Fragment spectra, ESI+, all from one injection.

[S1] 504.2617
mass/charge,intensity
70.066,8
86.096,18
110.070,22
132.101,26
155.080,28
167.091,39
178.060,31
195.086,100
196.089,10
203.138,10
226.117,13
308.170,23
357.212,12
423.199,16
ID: By mass alone: 86.096 C5H12N+, 70.066 C4H8N+. Often a marker: 86.096 (leucine or isoleucine immonium); isomers are possible. Observed at 206 s.

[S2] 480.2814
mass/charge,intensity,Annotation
120.080,50,
126.020,30,
147.043,14,C9H7O2+
147.115,13,C11H15+
206.117,15,C12H16NO2+
221.128,100,C12H17N2O2+
222.131,15,
231.170,16,C11H23N2O3+
249.120,18,C13H17N2O3+
336.228,21,
337.251,21,
355.262,26,
462.266,17,C23H36N5O5+
480.275,13,precursor
ID: Ion formula probably C23H38N5O6+. Possibly formed in the source. Observed at 217 s.

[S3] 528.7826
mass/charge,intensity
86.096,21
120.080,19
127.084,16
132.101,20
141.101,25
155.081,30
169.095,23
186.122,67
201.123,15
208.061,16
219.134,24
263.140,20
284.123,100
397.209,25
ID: By mass alone: 132.101 C6H14NO2+, 86.096 C5H12N+. Often a marker: 86.096 (leucine or isoleucine immonium); isomers are possible. Observed at 225 s.

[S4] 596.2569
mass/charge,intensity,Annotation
126.020,96,C2H8NO3S+
208.062,37,C7H14NO4S+
227.140,38,C16H19O+
319.241,22,
335.235,54,C24H31O+
336.243,20,
337.251,72,
353.246,29,
460.250,63,
461.255,20,
462.265,100,
463.270,30,
478.263,83,
479.265,24,
ID: Ion formula probably C26H46NO10S2+. Observed at 225 s.
Structure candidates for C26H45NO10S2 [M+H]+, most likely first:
- 3-Sulfocholyltaurine, CC(CCC(=O)NCCS(=O)(=O)O)C1CCC2C3C(O)CC4CC(OS(=O)(=O)O)CCC4(C)C3CC(O)C12C (0.47)
- not listed (0.53)

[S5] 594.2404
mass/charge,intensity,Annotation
120.078,17,
126.022,14,
136.075,13,C8H10NO+
208.063,28,C7H14NO4S+
227.141,15,C16H19O+
229.154,20,
317.227,14,C21H33S+
335.236,92,
336.238,25,
353.247,22,C21H37O2S+
460.250,69,
461.254,22,
478.263,100,
479.263,35,
ID: Likely formula C26H43NO10S2 ([M+H]+, ion C26H44NO10S2+). Class: Steroids and steroid derivatives. Observed at 228 s.

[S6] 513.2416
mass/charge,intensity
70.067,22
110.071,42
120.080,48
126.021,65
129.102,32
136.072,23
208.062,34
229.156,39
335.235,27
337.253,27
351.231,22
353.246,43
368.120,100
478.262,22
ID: Not annotated. Observed at 229 s.

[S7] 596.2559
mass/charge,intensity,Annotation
126.021,14,C2H8NO3S+
199.145,5,C15H19+
208.062,10,C7H14NO4S+
209.131,6,C16H17+
213.162,6,C16H21+
227.142,12,C16H19O+
227.178,6,C17H23+
319.241,16,
337.252,47,
338.255,14,
462.267,100,
463.270,31,
464.269,9,
480.277,7,
ID: [M+H]+ of C26H45NO10S2; a weak lead is 3-Sulfocholyltaurine, CC(CCC(=O)NCCS(=O)(=O)O)C1CCC2C3C(O)CC4CC(OS(=O)(=O)O)CCC4(C)C3CC(O)C12C or something close to it. Class: Steroids and steroid derivatives. Observed at 233 s.
Structure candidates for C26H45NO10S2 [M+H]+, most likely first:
- 3-Sulfocholyltaurine, CC(CCC(=O)NCCS(=O)(=O)O)C1CCC2C3C(O)CC4CC(OS(=O)(=O)O)CCC4(C)C3CC(O)C12C (0.40)
- CC(CCC(=O)NCCS(=O)(=O)O)C1CCC2C3C(OS(=O)(=O)O)CC4CC(O)CCC4(C)C3CC(O)C12C (0.13)
- CC(CCC(=O)NCCS(=O)(=O)O)C1CCC2C3C(OS(=O)(=O)O)C(O)C4CC(O)CCC4(C)C3CCC12C (0.06)
- not listed (0.41)

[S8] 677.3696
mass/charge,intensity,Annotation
120.078,14,
150.056,8,
155.081,35,C7H11N2O2+
159.089,7,
199.180,8,C11H23N2O+
205.096,11,C11H13N2O2+
274.155,8,
297.124,26,
302.148,31,
303.151,8,
451.199,100,C21H31N4O5S+
452.204,17,
480.274,8,
536.230,8,
ID: Likely formula C33H52N6O7S ([M+H]+, ion C33H53N6O7S+). Class: Polypeptides. Observed at 236 s.

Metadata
Source: Mus musculus
MS platform: impact
Preparation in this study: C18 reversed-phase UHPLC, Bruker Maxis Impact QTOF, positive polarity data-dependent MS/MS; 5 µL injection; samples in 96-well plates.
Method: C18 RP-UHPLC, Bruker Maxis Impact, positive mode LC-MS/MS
